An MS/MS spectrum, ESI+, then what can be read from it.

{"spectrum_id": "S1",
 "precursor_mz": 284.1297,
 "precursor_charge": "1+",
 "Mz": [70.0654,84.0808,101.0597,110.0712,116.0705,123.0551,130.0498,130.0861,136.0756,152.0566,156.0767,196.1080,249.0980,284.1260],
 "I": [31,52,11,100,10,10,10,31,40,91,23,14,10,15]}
Ion formula probably C17H18NO3+. This spectrum alone may not be enough to confirm it. Observed at 0.3 min.

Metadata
Species: Mus musculus
Mass spectrometer: Q Exactive
Study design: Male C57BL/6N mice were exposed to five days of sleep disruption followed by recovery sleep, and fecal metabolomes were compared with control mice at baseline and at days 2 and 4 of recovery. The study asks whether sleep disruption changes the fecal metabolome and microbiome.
Method: C18 UHPLC, Q Exactive, positive mode
Material: feces
Strain: C57BL/6N
Project: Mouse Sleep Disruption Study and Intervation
